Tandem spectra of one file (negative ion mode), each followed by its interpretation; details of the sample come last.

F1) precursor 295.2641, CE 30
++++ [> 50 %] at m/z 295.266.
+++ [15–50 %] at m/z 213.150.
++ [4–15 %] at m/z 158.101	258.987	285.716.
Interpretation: Tentative composition C19H35O2-. Another ion of the same compound would help confirm this. The spectrum may be mixed. RT 2.2 min.

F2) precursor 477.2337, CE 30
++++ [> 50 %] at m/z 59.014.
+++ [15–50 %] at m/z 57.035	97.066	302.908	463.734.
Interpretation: Tentative composition C22H37O11-. The spectrum may be mixed. RT 2.2 min.
Assigned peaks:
- 97.066 C6H9O-
- 59.014 C2H3O2-
- 57.035 C3H5O-

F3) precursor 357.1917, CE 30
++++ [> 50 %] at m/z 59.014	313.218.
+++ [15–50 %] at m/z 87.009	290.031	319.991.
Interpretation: Tentative composition C18H29O7-. The spectrum may be mixed. RT 2.2 min.
Assigned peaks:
- 87.009 C3H3O3-
- 59.014 C2H3O2-

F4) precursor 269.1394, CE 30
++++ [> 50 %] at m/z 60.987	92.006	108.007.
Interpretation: Tentative composition C14H21O5-. This scan alone may not settle the call. The spectrum may be mixed. RT 2.2 min.

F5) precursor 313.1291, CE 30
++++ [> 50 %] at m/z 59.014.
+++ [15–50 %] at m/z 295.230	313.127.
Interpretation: Tentative composition C15H21O7-. This scan alone may not settle the call. The spectrum may be mixed. RT 2.2 min.
Assigned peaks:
- 313.127 C15H21O7- precursor
- 59.014 C2H3O2-

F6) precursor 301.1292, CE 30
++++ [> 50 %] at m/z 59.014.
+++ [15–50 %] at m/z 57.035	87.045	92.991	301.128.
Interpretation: Tentative composition C14H21O7-. The spectrum may be mixed. RT 2.2 min.
Assigned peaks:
- 301.128 C14H21O7- precursor
- 87.045 C4H7O2-
- 59.014 C2H3O2-
- 57.035 C3H5O-

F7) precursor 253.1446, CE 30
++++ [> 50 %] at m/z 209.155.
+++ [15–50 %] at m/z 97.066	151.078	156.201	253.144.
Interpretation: C14H21O4-; most likely C14H22O4 as [M-H]-. No structure assigned. This scan alone may not settle the call. The spectrum may be mixed. RT 2.2 min.
Assigned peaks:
- 253.144 C14H21O4- precursor
- 209.155 C13H21O2-
- 97.066 C6H9O-
Possible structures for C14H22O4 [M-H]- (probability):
- 0.23 C=C1C(=O)OC(CCCCCCCC)C1C(=O)O
- 0.04 4-methyl-2-octyl-5-oxo-2H-furan-3-carboxylic acid, CCCCCCCCC1OC(=O)C(C)=C1C(=O)O
- 0.73 not listed

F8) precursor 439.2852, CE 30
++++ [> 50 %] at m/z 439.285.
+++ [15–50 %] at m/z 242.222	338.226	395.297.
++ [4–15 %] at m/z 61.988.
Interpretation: Composition C28H39O4-; not identified further. This scan alone may not settle the call. RT 2.2 min.

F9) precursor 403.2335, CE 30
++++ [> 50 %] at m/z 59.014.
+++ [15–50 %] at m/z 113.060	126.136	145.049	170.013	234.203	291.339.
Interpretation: Tentative composition C20H35O8-. The spectrum may be mixed. RT 2.2 min.
Assigned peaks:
- 113.060 C6H9O2-
- 59.014 C2H3O2-

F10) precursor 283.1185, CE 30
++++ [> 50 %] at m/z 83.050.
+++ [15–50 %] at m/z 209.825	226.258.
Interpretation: Composition C14H19O6-; not identified further. This scan alone may not settle the call. The spectrum may be mixed. RT 2.2 min.
Assigned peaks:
- 83.050 C5H7O-

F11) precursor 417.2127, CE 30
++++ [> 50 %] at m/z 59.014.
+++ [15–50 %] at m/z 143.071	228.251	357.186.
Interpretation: Tentative composition C20H33O9-. The spectrum may be mixed. RT 2.2 min.
Assigned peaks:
- 143.071 C7H11O3-
- 59.014 C2H3O2-

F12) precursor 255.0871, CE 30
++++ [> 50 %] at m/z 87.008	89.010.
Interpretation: Composition C12H15O6-; not identified further. This scan alone may not settle the call. The spectrum may be mixed. RT 2.2 min.
Assigned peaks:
- 87.008 C3H3O3-

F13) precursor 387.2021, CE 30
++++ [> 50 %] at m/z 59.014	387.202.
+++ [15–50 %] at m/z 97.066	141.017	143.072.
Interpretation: Tentative composition C19H31O8-. This scan alone may not settle the call. The spectrum may be mixed. RT 2.2 min.
Assigned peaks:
- 387.202 C19H31O8- precursor
- 143.072 C7H11O3-
- 97.066 C6H9O-
- 59.014 C2H3O2-

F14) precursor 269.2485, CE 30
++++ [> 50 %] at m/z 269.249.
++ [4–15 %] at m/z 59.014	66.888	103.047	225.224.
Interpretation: Tentative composition C17H33O2-. The spectrum may be mixed. RT 2.2 min.

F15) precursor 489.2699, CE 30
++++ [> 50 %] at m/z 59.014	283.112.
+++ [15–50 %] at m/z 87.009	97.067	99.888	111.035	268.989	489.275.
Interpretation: Tentative composition C24H41O10-. Another ion of the same compound would help confirm this. The spectrum may be mixed. RT 2.2 min.

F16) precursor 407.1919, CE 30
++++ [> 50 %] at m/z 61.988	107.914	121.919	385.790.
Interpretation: Tentative composition C18H31O10-. This scan alone may not settle the call. Some main peaks are unassigned, so the spectrum may be mixed. RT 2.2 min.

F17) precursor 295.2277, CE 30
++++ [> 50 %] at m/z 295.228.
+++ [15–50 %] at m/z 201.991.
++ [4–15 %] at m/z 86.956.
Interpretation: Tentative composition C18H31O3-. This scan alone may not settle the call. The spectrum may be mixed. RT 2.2 min.

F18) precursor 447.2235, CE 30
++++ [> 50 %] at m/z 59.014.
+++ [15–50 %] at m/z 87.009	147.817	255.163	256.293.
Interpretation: Composition C21H35O10-; not identified further. This scan alone may not settle the call. RT 2.2 min.
Assigned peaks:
- 87.009 C3H3O3-
- 59.014 C2H3O2-

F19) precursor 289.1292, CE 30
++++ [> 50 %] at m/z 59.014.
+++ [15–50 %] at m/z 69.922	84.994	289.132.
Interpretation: Tentative composition C13H21O7-. RT 2.2 min.
Assigned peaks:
- 289.132 C13H21O7- precursor
- 59.014 C2H3O2-

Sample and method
Sample origin: Caenorhabditis elegans
Acquired on: Thermo Orbitrap ID-X Tribrid
Study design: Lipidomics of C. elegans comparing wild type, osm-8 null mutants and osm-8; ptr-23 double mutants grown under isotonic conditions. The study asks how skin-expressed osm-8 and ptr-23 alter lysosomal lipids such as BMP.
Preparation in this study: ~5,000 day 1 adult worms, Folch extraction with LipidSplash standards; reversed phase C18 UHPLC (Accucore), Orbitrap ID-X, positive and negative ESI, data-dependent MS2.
Sample metadata: genotype: wild type; medium: NGM plates with OP50, 51 mM NaCl; time: day 1 adult; method: negative mode lipidomics, C18; material: whole worms (day 1 adults)
Dataset: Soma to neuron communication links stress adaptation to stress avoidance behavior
